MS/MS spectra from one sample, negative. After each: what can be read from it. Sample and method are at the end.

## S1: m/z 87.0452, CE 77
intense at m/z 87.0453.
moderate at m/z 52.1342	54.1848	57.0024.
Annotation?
Tentative composition C4H7O2-. This scan alone may not settle the call. RT 27 s.

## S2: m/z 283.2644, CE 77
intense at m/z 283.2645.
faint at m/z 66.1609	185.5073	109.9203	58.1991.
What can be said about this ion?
The ion is C18H35O2-. This scan alone may not settle the call. RT 29 s.

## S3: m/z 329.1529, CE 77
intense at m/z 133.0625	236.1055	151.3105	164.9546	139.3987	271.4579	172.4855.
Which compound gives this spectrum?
Tentative composition C17H26ClO4-. This scan alone may not settle the call. Some main peaks are unassigned, so the spectrum may be mixed. RT 27 s.

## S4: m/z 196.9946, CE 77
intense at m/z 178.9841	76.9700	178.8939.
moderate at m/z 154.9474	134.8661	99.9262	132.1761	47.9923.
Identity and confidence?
Reads as inorganic or metal-containing ion. (p = 0.80) The spectrum may be mixed. RT 29 s.

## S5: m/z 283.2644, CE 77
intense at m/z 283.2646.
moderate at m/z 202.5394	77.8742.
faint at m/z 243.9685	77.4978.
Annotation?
The ion is C18H35O2-. This scan alone may not settle the call. RT 25 s.

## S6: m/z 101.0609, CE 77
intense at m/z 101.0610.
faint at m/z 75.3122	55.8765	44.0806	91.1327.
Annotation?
The ion is C5H9O2-. This scan alone may not settle the call. RT 28 s.

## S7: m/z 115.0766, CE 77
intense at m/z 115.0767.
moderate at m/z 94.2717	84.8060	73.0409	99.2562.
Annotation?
The ion is C6H11O2-. This scan alone may not settle the call. RT 27 s.

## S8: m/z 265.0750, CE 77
intense at m/z 59.0139 [C2H3O2-]	96.9600 [HO4S- loss of C10H16O2].
moderate at m/z 79.9577.
faint at m/z 140.8599	86.0402.
Best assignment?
C10H17O6S-; most likely C10H18O6S as [M-H]-. No structure assigned. This scan alone may not settle the call. (p = 0.79). RT 26 s.

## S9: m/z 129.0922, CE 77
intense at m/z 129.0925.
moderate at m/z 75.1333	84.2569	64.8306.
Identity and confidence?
The ion is C7H13O2-. This scan alone may not settle the call. RT 27 s.

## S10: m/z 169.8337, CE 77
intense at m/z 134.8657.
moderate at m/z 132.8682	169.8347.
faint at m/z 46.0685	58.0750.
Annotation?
Reads as inorganic or metal-containing ion. This scan alone may not settle the call. (p = 0.78). RT 25 s.

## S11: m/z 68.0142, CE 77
intense at m/z 68.0143 [precursor]	50.0036 [C3N- loss of H2O].
moderate at m/z 52.0316.
Best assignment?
C3H2NO-; most likely C3H3NO as [M-H]-. No structure assigned. This scan alone may not settle the call. (p = 0.86). RT 26 s.

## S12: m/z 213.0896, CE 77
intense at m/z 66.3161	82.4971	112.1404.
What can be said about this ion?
The ion is C10H9N6-. This scan alone may not settle the call. Some main peaks are unassigned, so the spectrum may be mixed. The spectrum may be mixed. RT 25 s.

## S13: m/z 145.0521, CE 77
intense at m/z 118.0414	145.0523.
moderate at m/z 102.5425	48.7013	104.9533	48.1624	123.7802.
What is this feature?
The ion is C7H5N4-. This scan alone may not settle the call. RT 26 s.

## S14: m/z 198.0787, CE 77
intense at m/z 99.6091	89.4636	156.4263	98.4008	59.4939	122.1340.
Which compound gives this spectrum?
The ion is C10H8N5-. This scan alone may not settle the call. Some main peaks are unassigned, so the spectrum may be mixed. RT 25 s.

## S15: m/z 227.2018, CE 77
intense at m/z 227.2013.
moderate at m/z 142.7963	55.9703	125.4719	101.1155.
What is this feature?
The ion is C14H27O2-. This scan alone may not settle the call. RT 27 s.

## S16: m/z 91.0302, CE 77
intense at m/z 91.0302 [precursor]	50.0038 [C3N- loss of C2H3N].
moderate at m/z 40.0194	68.7399.
Identity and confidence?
The ion is C5H3N2-. This scan alone may not settle the call. (p = 0.97). RT 25 s.

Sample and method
Organism or sample type: Escherichia coli
Instrument: Thermo Orbitrap Exploris 240
Sample metadata: dose: 4x MIC; strain: clinical isolate; material: bacterial cell pellet; time: 2 h
Data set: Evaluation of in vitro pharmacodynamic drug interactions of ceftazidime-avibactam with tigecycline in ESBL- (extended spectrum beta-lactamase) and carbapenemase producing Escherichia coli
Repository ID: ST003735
